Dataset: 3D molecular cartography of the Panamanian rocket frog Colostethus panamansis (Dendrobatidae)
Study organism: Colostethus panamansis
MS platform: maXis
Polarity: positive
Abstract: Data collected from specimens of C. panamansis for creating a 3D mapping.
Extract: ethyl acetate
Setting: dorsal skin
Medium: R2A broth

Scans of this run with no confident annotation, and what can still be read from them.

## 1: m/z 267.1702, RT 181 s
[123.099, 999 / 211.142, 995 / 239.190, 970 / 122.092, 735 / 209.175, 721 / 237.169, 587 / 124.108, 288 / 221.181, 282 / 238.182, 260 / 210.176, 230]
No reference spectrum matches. Formula: undetermined.

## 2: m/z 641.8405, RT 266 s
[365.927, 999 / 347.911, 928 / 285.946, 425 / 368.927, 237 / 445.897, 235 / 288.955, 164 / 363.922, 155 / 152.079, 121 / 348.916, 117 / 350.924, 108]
Reads as inorganic or metal-containing ion. (p = 0.80)

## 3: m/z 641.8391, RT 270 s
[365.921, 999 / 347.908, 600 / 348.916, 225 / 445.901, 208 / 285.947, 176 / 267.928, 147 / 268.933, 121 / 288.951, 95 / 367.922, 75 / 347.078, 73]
Reads as inorganic or metal-containing ion. (p = 0.80)

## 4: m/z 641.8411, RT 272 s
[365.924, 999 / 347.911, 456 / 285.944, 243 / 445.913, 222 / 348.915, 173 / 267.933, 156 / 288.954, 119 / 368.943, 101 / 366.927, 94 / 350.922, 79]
Reads as inorganic or metal-containing ion. A better scan would help confirm this. (p = 0.78)

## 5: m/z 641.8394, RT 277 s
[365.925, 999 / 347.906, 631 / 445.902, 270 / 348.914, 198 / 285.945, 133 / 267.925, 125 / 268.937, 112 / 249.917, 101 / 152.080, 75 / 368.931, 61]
Reads as inorganic or metal-containing ion. (p = 0.80)

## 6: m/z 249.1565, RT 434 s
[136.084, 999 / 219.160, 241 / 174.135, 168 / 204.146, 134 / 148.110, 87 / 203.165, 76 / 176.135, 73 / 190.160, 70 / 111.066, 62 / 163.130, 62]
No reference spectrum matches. Ranked ion formulas (unconfirmed): C9H21N4O4+ (score 0.51, explains 66%). The first would be C9H20N4O4 as [M+H]+.

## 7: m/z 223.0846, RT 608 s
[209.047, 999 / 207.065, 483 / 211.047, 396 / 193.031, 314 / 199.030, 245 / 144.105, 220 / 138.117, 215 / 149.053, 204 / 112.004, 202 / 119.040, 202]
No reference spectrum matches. Formula: undetermined. Small ions: 112.004 C4H2NO3+.

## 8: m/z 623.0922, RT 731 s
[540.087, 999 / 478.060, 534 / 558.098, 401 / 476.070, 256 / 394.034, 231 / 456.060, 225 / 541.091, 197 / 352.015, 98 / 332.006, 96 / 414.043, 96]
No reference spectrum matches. Ranked ion formulas (unconfirmed): C23H27O18S+ (score 0.26, explains 97%).

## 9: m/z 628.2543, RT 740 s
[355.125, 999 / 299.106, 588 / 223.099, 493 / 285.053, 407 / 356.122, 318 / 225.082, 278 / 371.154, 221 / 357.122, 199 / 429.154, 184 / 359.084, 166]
Reads as siloxane background ion. A better scan would help confirm this. (p = 0.60)

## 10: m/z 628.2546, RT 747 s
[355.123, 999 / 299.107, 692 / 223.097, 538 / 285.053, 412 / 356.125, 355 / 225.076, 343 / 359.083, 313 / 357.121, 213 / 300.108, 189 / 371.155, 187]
Reads as siloxane background ion. A better scan would help confirm this. (p = 0.78)

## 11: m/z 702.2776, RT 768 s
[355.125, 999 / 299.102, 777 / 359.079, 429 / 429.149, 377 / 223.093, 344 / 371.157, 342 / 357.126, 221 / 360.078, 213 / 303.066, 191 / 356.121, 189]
Reads as siloxane background ion. A better scan would help confirm this. (p = 0.70)

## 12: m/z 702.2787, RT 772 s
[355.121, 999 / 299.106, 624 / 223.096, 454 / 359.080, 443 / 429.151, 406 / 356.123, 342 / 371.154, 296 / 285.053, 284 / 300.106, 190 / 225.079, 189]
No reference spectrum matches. Ranked ion formulas (unconfirmed): C35H44NO14+ (score 0.08, explains 100%).

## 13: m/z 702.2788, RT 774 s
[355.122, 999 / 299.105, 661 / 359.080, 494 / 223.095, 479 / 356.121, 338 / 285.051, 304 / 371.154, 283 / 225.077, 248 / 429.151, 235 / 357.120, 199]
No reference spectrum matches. Ranked ion formulas (unconfirmed): C35H44NO14+ (score 0.09, explains 100%).

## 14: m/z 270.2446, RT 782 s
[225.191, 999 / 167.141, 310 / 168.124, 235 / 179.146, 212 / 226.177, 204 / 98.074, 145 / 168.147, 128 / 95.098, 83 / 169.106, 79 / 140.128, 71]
Ion formula probably C16H32NO2+. A better scan would help confirm this. Some main peaks are unassigned, so the spectrum may be mixed.

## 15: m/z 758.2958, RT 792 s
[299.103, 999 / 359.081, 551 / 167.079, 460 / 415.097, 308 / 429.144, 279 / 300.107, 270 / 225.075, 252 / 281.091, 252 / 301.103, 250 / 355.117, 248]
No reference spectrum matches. Ranked ion formulas (unconfirmed): C45H44NO10+ (score 0.10, explains 100%).

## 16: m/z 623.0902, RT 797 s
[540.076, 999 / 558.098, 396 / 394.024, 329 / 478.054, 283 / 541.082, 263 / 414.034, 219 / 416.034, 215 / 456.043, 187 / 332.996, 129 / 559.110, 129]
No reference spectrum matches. Ranked ion formulas (unconfirmed): C18H29N2O18P2+ (score 0.08, explains 93%).

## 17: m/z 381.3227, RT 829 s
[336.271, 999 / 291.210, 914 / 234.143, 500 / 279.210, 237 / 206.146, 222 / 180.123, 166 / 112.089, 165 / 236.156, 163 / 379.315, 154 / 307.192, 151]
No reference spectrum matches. Formula: undetermined.

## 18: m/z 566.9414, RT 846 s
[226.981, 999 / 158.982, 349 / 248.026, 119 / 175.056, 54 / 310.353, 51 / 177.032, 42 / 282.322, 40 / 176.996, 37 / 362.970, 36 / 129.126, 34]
Reads as inorganic or metal-containing ion. A better scan would help confirm this. (p = 0.69)

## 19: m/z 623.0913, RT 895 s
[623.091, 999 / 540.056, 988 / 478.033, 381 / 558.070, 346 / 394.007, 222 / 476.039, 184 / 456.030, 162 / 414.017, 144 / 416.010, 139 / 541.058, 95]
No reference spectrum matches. Ranked ion formulas (unconfirmed): C26H23O18+ (score 0.26, explains 97%).

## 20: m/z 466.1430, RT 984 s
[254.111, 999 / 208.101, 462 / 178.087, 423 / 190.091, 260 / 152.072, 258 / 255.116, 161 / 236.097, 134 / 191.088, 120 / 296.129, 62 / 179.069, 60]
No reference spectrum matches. Ranked ion formulas (unconfirmed): C24H24N3O5S+ (score 0.10, explains 94%).

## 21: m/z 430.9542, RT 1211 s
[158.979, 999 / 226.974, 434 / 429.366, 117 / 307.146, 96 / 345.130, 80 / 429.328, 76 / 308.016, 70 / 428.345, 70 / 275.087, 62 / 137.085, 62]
Reads as inorganic or metal-containing ion. A better scan would help confirm this. (p = 0.68)

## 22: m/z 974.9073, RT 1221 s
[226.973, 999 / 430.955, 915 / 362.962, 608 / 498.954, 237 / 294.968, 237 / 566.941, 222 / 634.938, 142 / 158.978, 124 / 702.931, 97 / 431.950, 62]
Ion formula probably C62H120NO6+. A better scan would help confirm this. Some main peaks are unassigned, so the spectrum may be mixed.

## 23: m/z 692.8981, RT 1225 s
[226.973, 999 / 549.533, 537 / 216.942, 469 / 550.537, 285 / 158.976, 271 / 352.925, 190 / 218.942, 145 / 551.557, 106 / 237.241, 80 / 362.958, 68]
Reads as inorganic or metal-containing ion. A better scan would help confirm this. (p = 0.73)
